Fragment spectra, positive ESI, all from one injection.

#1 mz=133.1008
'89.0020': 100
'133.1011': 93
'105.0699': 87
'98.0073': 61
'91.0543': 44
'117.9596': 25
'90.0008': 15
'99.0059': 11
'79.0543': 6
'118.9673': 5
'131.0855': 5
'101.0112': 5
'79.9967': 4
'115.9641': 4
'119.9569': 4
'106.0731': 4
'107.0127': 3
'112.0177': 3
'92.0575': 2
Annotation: Ion formula C10H13+; adduct and structure open. Retention 6.7 min.

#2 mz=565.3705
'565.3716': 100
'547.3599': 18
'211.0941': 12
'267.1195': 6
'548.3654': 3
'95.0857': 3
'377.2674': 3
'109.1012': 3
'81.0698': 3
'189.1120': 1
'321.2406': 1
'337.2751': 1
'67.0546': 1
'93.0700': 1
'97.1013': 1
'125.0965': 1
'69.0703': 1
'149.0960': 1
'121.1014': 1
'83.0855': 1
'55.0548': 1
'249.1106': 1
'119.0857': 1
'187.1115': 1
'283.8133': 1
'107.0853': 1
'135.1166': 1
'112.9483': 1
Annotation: Tentative composition C30H54NaO8+. Estimated probability 0.52. Retention 7.0 min.
Peak formulas, by exact mass: 565.3716 C30H54NaO8+ (precursor); 547.3599 C30H52NaO7+ loss of H2O; 377.2674 C23H37O4+; 321.2406 C18H34NaO3+; 267.1195 C12H20NaO5+; 249.1106 C12H18NaO4+; 211.0941 C9H16NaO4+; 189.1120 C9H17O4+; 149.0960 C10H13O+; 125.0965 C8H13O+; 121.1014 C9H13+; 119.0857 C9H11+; 109.1012 C8H13+; 97.1013 C7H13+; 95.0857 C7H11+; 93.0700 C7H9+; 83.0855 C6H11+; 81.0698 C6H9+; 69.0703 C5H9+; 67.0546 C5H7+; 55.0548 C4H7+

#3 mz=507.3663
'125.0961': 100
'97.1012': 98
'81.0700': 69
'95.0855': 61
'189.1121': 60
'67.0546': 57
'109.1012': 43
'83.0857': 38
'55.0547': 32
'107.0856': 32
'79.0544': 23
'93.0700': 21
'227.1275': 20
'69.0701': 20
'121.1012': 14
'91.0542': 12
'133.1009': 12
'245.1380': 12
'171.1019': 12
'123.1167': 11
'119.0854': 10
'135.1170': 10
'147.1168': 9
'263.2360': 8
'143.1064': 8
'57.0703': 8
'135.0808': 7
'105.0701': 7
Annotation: Tentative composition C30H51O6+. Retention 7.0 min.
Peak formulas, by exact mass: 263.2360 C18H31O+; 245.1380 C12H21O5+; 227.1275 C12H19O4+; 189.1121 C9H17O4+; 171.1019 C9H15O3+; 147.1168 C11H15+; 143.1064 C8H15O2+; 135.1170 C10H15+; 135.0808 C9H11O+; 133.1009 C10H13+; 125.0961 C8H13O+; 123.1167 C9H15+; 121.1012 C9H13+; 119.0854 C9H11+; 109.1012 C8H13+; 107.0856 C8H11+; 105.0701 C8H9+; 97.1012 C7H13+; 95.0855 C7H11+; 93.0700 C7H9+; 91.0542 C7H7+; 83.0857 C6H11+; 81.0700 C6H9+; 79.0544 C6H7+; 69.0701 C5H9+; 67.0546 C5H7+; 57.0703 C4H9+; 55.0547 C4H7+

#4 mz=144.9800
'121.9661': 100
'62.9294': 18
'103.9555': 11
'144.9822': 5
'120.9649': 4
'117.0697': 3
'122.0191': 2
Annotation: Likely inorganic or metal-containing ion. Estimated probability 0.80. Retention 6.7 min.

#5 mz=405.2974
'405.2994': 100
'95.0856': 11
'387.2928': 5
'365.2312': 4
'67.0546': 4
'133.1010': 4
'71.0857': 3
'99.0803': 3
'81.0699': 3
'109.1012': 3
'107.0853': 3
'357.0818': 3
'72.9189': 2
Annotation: By mass alone: 133.1010 C10H13+, 109.1012 C8H13+, 107.0853 C8H11+, 99.0803 C6H11O+, 95.0856 C7H11+, 81.0699 C6H9+, 71.0857 C5H11+, 67.0546 C5H7+. No formula scored well. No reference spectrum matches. Retention 6.9 min.

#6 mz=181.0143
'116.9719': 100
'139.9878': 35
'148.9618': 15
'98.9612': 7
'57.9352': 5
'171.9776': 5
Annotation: Likely inorganic or metal-containing ion. Estimated probability 0.80. Retention 7.0 min.

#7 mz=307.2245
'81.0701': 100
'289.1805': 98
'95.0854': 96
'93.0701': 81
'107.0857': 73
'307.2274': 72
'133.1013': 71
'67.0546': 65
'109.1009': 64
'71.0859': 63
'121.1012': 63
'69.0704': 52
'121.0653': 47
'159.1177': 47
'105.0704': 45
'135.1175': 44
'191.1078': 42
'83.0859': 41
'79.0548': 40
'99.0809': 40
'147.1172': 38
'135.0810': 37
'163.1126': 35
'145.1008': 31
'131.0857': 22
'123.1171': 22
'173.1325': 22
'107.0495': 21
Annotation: By mass alone: 145.1008 C11H13+, 123.1171 C9H15+, 109.1009 C8H13+, 107.0857 C8H11+, 107.0495 C7H7O+, 99.0809 C6H11O+, 95.0854 C7H11+, 93.0701 C7H9+, 83.0859 C6H11+, 81.0701 C6H9+, 71.0859 C5H11+, 67.0546 C5H7+. No formula scored well. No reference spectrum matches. Retention 6.9 min.

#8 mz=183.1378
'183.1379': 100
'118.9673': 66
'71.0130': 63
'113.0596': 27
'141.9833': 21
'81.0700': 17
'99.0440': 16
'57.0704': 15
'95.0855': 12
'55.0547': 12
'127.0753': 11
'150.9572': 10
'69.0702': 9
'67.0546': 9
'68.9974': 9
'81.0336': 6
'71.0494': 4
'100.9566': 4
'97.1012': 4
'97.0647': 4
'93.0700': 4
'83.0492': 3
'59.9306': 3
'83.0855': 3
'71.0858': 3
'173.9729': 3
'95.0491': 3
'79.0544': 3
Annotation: Tentative composition C11H19O2+. Estimated probability 0.68. Retention 6.8 min.
Possible structures for C11H18O2 [M+H]+ (probability): 2-hexyl-2,3-dihydropyran-4-one, CCCCCCC1CC(=O)C=CO1, p=0.21; 4-hexyl-3-hydroxycyclopent-2-en-1-one, CCCCCCC1CC(=O)C=C1O, p=0.09; undec-1-ene-1,3-dione, CCCCCCCCC(=O)C=C=O, p=0.07; 2,2-dipropyl-3H-pyran-4-one, CCCC1(CCC)CC(=O)C=CO1, p=0.03; something else, p=0.60
Peak formulas, by exact mass: 183.1379 C11H19O2+ (precursor); 127.0753 C7H11O2+ loss of C4H8; 113.0596 C6H9O2+ loss of C5H10; 99.0440 C5H7O2+ loss of C6H12; 97.1012 C7H13+ loss of C4H6O2; 97.0647 C6H9O+ loss of C5H10O; 95.0855 C7H11+ loss of C4H8O2; 95.0491 C6H7O+ loss of C5H12O; 93.0700 C7H9+ loss of C4H10O2; 83.0855 C6H11+; 83.0492 C5H7O+; 81.0700 C6H9+; 81.0336 C5H5O+; 79.0544 C6H7+; 71.0858 C5H11+; 71.0494 C4H7O+; 71.0130 C3H3O2+; 69.0702 C5H9+; 68.9974 C3HO2+; 67.0546 C5H7+; 57.0704 C4H9+; 55.0547 C4H7+

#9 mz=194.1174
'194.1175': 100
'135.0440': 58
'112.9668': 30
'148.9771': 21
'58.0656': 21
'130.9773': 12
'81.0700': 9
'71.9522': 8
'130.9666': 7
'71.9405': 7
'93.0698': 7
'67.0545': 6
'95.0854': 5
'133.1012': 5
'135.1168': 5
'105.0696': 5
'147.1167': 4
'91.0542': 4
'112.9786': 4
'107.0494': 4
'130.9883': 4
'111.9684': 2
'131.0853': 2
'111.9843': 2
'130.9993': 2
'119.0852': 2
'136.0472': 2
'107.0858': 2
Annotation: C11H16NO2+; most likely C11H16NO2 as [M]+. No structure assigned. Estimated probability 0.71. Retention 7.0 min.
Possible structures for C11H16NO2 [M]+ (probability): (4-carboxyphenyl)methyl-trimethylazanium, C[N+](C)(C)Cc1ccc(C(=O)O)cc1, p=0.53; something else, p=0.47
Peak formulas, by exact mass: 194.1175 C11H16NO2+ (precursor); 135.1168 C10H15+ loss of CHNO2; 135.0440 C8H7O2+ loss of C3H9N; 133.1012 C10H13+ loss of CH3NO2; 107.0494 C7H7O+ loss of C4H9NO; 105.0696 C8H9+ loss of C3H7NO2; 95.0854 C7H11+ loss of C4H5NO2; 93.0698 C7H9+; 91.0542 C7H7+; 81.0700 C6H9+; 67.0545 C5H7+; 58.0656 C3H8N+

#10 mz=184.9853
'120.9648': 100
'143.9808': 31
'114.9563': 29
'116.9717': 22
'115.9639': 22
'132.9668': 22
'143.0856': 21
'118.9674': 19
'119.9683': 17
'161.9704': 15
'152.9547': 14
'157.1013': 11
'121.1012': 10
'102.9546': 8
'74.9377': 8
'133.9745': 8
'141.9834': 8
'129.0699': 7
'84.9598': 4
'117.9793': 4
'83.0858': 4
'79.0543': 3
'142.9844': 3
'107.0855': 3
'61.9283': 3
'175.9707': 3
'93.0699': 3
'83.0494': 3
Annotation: Likely inorganic or metal-containing ion. Estimated probability 0.80. Retention 6.7 min.

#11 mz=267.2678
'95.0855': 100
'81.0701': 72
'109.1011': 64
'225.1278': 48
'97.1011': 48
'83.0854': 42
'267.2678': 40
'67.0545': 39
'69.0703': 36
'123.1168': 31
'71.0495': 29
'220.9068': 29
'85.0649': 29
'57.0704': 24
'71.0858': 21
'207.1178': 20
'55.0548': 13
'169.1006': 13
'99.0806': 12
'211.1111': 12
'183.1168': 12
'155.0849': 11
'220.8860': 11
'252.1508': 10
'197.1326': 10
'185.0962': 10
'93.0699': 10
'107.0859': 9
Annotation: Ion formula C18H35O+; adduct and structure open. Class: Fatty Acyls. A better scan would help confirm this. Estimated probability 0.98. Retention 6.8 min.
Peak formulas, by exact mass: 267.2678 C18H35O+ (precursor); 123.1168 C9H15+; 109.1011 C8H13+; 107.0859 C8H11+; 99.0806 C6H11O+; 97.1011 C7H13+; 95.0855 C7H11+; 93.0699 C7H9+; 85.0649 C5H9O+; 83.0854 C6H11+; 81.0701 C6H9+; 71.0858 C5H11+; 71.0495 C4H7O+; 69.0703 C5H9+; 67.0545 C5H7+; 57.0704 C4H9+; 55.0548 C4H7+

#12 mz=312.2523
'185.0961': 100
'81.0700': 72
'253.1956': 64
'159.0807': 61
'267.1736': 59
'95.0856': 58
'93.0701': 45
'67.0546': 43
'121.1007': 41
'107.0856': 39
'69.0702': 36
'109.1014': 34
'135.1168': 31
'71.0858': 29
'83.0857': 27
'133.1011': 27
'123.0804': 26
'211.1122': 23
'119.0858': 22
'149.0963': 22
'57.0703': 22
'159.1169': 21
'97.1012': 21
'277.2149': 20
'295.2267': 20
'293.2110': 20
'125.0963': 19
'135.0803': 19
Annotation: C18H34NO3+; most likely C18H30O3 as [M+NH4]+. No structure assigned. Estimated probability 0.91. Retention 6.7 min.
Peak formulas, by exact mass: 295.2267 C18H31O3+ loss of NH3; 159.1169 C12H15+; 159.0807 C11H11O+; 149.0963 C10H13O+; 135.1168 C10H15+; 135.0803 C9H11O+; 133.1011 C10H13+; 125.0963 C8H13O+; 123.0804 C8H11O+; 121.1007 C9H13+; 119.0858 C9H11+; 109.1014 C8H13+; 107.0856 C8H11+; 97.1012 C7H13+; 95.0856 C7H11+; 93.0701 C7H9+; 83.0857 C6H11+; 81.0700 C6H9+; 71.0858 C5H11+; 69.0702 C5H9+; 67.0546 C5H7+; 57.0703 C4H9+

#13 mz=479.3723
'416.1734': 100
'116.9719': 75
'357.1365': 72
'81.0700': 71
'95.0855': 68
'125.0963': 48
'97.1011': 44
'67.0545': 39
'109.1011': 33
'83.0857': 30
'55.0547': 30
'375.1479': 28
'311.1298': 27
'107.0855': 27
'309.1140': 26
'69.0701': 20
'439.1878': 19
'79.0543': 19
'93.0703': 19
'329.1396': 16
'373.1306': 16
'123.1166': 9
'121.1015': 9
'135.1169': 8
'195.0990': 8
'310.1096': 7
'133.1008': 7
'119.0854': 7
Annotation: Tentative composition C29H51O5+. Another ion of the same compound would help confirm this. Estimated probability 0.75. Retention 7.0 min.
Peak formulas, by exact mass: 135.1169 C10H15+; 133.1008 C10H13+; 125.0963 C8H13O+; 123.1166 C9H15+; 121.1015 C9H13+; 119.0854 C9H11+; 109.1011 C8H13+; 107.0855 C8H11+; 97.1011 C7H13+; 95.0855 C7H11+; 93.0703 C7H9+; 83.0857 C6H11+; 81.0700 C6H9+; 79.0543 C6H7+; 69.0701 C5H9+; 67.0545 C5H7+; 55.0547 C4H7+

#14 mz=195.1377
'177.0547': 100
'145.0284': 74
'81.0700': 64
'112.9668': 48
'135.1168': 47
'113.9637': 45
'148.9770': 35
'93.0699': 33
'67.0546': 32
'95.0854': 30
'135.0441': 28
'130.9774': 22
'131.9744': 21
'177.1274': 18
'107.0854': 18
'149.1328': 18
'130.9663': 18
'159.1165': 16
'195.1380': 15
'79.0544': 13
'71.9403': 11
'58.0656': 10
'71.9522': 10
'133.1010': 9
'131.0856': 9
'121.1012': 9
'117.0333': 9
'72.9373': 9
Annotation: Ion formula C12H19O2+; adduct and structure open. A better scan would help confirm this. Some main peaks are unassigned, so the spectrum may be mixed. Retention 6.8 min.

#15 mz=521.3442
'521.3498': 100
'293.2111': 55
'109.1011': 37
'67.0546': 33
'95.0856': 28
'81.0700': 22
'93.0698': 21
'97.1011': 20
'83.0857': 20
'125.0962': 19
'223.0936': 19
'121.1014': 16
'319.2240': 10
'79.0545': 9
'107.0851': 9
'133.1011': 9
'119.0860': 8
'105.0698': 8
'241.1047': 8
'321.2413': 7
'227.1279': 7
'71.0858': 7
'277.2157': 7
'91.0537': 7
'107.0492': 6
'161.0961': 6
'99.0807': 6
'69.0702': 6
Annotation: By mass alone: 133.1011 C10H13+, 125.0962 C8H13O+, 121.1014 C9H13+, 119.0860 C9H11+, 109.1011 C8H13+, 107.0851 C8H11+, 107.0492 C7H7O+, 105.0698 C8H9+, 99.0807 C6H11O+, 97.1011 C7H13+, 95.0856 C7H11+, 93.0698 C7H9+, 91.0537 C7H7+, 83.0857 C6H11+, 81.0700 C6H9+, 79.0545 C6H7+, 71.0858 C5H11+, 69.0702 C5H9+, 67.0546 C5H7+. Tentative formulas, best first: C28H50NaO7+ (score 0.30, explains 100%). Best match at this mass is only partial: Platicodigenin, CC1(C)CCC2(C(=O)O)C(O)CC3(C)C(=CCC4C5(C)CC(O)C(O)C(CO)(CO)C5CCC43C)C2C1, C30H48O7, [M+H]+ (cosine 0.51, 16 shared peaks). Retention 7.0 min.

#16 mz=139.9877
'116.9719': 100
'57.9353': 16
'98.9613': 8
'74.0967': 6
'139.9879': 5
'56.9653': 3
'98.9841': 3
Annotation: Likely inorganic or metal-containing ion. A better scan would help confirm this. Estimated probability 0.78. Retention 7.0 min.

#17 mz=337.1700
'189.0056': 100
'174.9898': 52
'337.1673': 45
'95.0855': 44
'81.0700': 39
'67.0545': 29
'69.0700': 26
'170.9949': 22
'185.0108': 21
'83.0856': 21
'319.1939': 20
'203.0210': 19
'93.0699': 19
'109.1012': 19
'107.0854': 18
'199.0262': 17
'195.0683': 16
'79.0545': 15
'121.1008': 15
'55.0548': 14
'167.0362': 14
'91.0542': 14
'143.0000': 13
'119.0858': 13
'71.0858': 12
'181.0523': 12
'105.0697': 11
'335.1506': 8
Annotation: By mass alone: 121.1008 C9H13+, 119.0858 C9H11+, 109.1012 C8H13+, 107.0854 C8H11+, 105.0697 C8H9+, 95.0855 C7H11+, 93.0699 C7H9+, 91.0542 C7H7+, 83.0856 C6H11+, 81.0700 C6H9+, 79.0545 C6H7+, 71.0858 C5H11+, 69.0700 C5H9+, 67.0545 C5H7+. No formula scored well. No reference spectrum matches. Retention 6.7 min.

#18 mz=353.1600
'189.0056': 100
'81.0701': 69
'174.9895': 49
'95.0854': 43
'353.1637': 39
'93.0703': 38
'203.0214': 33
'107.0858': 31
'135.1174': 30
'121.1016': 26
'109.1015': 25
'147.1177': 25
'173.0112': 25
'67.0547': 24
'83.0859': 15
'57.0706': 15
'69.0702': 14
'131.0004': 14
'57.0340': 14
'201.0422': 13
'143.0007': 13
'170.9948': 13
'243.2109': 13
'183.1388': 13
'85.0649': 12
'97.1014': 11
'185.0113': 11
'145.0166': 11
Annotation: By mass alone: 121.1016 C9H13+, 109.1015 C8H13+, 107.0858 C8H11+, 97.1014 C7H13+, 95.0854 C7H11+, 93.0703 C7H9+, 85.0649 C5H9O+, 83.0859 C6H11+, 81.0701 C6H9+, 69.0702 C5H9+, 67.0547 C5H7+, 57.0340 C3H5O+. No formula scored well. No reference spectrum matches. Retention 6.9 min.

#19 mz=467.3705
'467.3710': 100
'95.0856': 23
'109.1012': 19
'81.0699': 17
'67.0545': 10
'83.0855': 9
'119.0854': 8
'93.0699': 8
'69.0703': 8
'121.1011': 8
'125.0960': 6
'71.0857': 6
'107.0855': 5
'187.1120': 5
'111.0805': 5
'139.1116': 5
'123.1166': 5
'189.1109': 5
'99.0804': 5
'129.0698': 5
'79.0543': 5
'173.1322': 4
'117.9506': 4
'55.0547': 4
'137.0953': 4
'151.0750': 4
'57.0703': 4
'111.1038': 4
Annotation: By mass alone: 173.1322 C13H17+, 139.1116 C9H15O+, 129.0698 C10H9+, 125.0960 C8H13O+, 123.1166 C9H15+, 121.1011 C9H13+, 119.0854 C9H11+, 111.0805 C7H11O+, 109.1012 C8H13+, 107.0855 C8H11+, 99.0804 C6H11O+, 95.0856 C7H11+, 93.0699 C7H9+, 83.0855 C6H11+, 81.0699 C6H9+, 79.0543 C6H7+, 71.0857 C5H11+, 69.0703 C5H9+, 67.0545 C5H7+, 57.0703 C4H9+, 55.0547 C4H7+. No formula scored well. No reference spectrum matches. Retention 6.9 min.

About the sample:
Acquired on: Q Exactive
Preparation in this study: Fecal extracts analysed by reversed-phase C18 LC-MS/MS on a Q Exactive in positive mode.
Run type: medium control
Project: ONR Primary - Rat - fecal
Repository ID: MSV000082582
